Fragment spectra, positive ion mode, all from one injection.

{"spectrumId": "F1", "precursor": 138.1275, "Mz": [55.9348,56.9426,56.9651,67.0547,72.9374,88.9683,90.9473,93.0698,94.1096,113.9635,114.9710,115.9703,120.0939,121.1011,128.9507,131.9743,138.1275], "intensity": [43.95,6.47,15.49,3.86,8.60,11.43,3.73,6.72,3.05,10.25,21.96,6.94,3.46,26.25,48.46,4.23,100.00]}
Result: The ion is C9H16N+. A better scan would help confirm this. Some main peaks are unassigned, so the spectrum may be mixed. RT = 0.8 min

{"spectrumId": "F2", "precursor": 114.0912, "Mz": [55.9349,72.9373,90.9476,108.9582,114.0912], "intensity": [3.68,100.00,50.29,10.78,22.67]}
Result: Ion formula probably C6H12NO+. Some main peaks are unassigned, so the spectrum may be mixed. RT = 0.9 min

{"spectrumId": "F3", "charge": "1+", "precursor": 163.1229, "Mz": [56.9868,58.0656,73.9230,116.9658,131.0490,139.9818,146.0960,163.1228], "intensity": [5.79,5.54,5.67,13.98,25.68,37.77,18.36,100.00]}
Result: Ion formula probably C10H15N2+. A better scan would help confirm this. RT = 1.0 min

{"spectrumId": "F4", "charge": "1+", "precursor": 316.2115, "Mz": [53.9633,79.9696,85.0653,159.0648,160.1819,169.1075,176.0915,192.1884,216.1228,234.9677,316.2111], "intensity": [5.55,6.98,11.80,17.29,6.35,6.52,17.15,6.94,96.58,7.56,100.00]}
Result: [M+H]+ of C16H29NO5; best candidate, uncertain: COC(=O)CCC(=O)OCCN1C(C)(C)CC(O)CC1(C)C. RT = 1.1 min.
Structure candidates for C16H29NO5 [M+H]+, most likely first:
  COC(=O)CCC(=O)OCCN1C(C)(C)CC(O)CC1(C)C (62%)
  C=C(CC(=O)OC)OOCCN1C(C)(C)CC(O)CC1(C)C (6%)
  COC(=O)CCC(=O)OCCN1C(C)(C)CCC(O)C1(C)C (3%)
  other (29%)
Peak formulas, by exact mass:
  85.0653 C5H9O+
  159.0648 C7H11O4+
  176.0915 C7H14NO4+
  216.1228 C10H18NO4+
  316.2111 C16H30NO5+ precursor

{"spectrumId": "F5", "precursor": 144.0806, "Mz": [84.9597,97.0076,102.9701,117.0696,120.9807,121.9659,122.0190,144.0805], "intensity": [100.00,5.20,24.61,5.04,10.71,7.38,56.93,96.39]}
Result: The ion is C10H10N+. A better scan would help confirm this. Some main peaks are unassigned, so the spectrum may be mixed. RT = 1.2 min

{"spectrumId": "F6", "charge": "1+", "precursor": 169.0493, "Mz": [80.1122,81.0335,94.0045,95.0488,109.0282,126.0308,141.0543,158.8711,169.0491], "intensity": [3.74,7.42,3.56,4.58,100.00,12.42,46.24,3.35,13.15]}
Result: Ion C8H9O4+, likely [M+H]+ of C8H8O4; structure open. A better scan would help confirm this. RT = 1.4 min.
Structure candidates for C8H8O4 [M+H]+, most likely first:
  2,6-Dimethoxyquinone, COC1=CC(=O)C=C(OC)C1=O (30%)
  2,5-Dimethoxy-1,4-benzoquinone, COC1=CC(=O)C(OC)=CC1=O (15%)
  4,5-dimethoxycyclohexa-3,5-diene-1,2-dione, COC1=CC(=O)C(=O)C=C1OC (8%)
  3,5-dimethoxycyclohexa-3,5-diene-1,2-dione, COC1=CC(=O)C(=O)C(OC)=C1 (5%)
  other (42%)
Peak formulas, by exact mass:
  81.0335 C5H5O+ (C3H4O3 lost)
  95.0488 C6H7O+ (C2H2O3 lost)
  109.0282 C6H5O2+ (C2H4O2 lost)
  126.0308 C6H6O3+•
  141.0543 C7H9O3+ (CO lost)
  169.0491 C8H9O4+ precursor

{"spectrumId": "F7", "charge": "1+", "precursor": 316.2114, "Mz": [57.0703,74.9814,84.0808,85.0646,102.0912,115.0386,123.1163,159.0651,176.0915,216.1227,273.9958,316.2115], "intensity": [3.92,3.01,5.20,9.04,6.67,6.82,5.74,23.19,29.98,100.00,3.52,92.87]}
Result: [M+H]+ of C16H29NO5; best candidate, uncertain: COC(=O)CCC(=O)OCCN1C(C)(C)CC(O)CC1(C)C. RT = 1.4 min.
Structure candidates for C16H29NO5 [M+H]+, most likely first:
  COC(=O)CCC(=O)OCCN1C(C)(C)CC(O)CC1(C)C (65%)
  C=C(CC(=O)OC)OOCCN1C(C)(C)CC(O)CC1(C)C (6%)
  COC(=O)CCC(=O)OCCN1C(C)(C)CCC(O)C1(C)C (3%)
  other (26%)
Peak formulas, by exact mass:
  84.0808 C5H10N+
  85.0646 C5H9O+
  102.0912 C5H12NO+
  115.0386 C5H7O3+
  123.1163 C9H15+
  159.0651 C7H11O4+
  176.0915 C7H14NO4+
  216.1227 C10H18NO4+
  316.2115 C16H30NO5+ precursor

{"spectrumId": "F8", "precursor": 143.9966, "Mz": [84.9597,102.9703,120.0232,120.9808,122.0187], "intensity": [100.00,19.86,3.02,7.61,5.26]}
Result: Reads as inorganic or metal-containing ion. RT = 1.6 min

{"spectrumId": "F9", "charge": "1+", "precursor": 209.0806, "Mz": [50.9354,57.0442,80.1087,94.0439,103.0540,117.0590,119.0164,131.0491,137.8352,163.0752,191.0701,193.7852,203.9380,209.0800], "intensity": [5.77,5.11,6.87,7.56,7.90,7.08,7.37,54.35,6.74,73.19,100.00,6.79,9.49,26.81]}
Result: Ion C11H13O4+, likely [M+H]+ of C11H12O4; structure open. RT = 2.0 min.
Peak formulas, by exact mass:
  103.0540 C8H7+
  131.0491 C9H7O+ (C2H6O3 lost)
  163.0752 C10H11O2+ (CH2O2 lost)
  191.0701 C11H11O3+ (H2O lost)
  209.0800 C11H13O4+ precursor

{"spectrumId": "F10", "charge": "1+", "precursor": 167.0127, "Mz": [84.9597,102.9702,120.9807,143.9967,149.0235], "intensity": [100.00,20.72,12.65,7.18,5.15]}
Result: Reads as inorganic or metal-containing ion. RT = 2.2 min

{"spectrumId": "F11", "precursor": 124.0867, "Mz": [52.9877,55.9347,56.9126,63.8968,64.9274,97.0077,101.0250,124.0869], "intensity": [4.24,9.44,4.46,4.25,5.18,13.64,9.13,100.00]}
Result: Ion formula probably C6H10N3+. A better scan would help confirm this. RT = 2.3 min

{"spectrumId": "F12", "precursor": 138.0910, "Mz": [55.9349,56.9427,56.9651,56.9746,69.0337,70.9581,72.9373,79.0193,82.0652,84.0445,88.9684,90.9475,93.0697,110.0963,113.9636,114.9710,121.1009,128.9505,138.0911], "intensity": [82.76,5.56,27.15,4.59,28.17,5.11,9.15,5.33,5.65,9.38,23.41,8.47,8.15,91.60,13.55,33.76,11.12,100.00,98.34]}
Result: The ion is C8H12NO+. Some main peaks are unassigned, so the spectrum may be mixed. RT = 2.3 min

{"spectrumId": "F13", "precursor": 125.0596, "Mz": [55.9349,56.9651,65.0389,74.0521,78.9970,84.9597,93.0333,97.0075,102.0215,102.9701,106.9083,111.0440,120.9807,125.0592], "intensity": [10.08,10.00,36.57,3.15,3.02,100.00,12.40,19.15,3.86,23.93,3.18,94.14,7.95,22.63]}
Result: The ion is C7H9O2+. A better scan would help confirm this. RT = 2.4 min

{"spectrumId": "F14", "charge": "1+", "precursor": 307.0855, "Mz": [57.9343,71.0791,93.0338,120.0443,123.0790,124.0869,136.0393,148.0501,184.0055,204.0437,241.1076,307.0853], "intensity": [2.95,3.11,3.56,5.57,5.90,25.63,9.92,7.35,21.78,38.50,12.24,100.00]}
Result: Likely Cc1cc(C)nc(NS(=O)(=O)c2ccc(NC=O)cc2)n1 (C13H14N4O3S, [M+H]+). Class: Benzene and substituted derivatives. RT = 2.4 min.
Structure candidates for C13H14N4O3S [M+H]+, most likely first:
  Cc1cc(C)nc(NS(=O)(=O)c2ccc(NC=O)cc2)n1 (72%)
  other (28%)
Peak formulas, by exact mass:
  93.0338 C6H5O+
  120.0443 C7H6NO+
  123.0790 C6H9N3+•
  124.0869 C6H10N3+
  136.0393 C7H6NO2+
  148.0501 C7H6N3O+
  184.0055 C7H6NO3S+
  204.0437 C6H10N3O3S+
  241.1076 C13H13N4O+ (H2O2S lost)
  307.0853 C13H15N4O3S+ precursor

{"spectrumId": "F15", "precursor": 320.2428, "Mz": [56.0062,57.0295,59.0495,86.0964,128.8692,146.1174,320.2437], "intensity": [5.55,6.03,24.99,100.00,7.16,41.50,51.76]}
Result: Ion formula probably C16H34NO5+. This ion alone may not settle the call. RT = 2.5 min.
Peak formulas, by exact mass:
  59.0495 C3H7O+
  86.0964 C5H12N+
  146.1174 C7H16NO2+
  320.2437 C16H34NO5+ precursor

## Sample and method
Source given for the study: environmental samples
Instrument: Q Exactive
Method: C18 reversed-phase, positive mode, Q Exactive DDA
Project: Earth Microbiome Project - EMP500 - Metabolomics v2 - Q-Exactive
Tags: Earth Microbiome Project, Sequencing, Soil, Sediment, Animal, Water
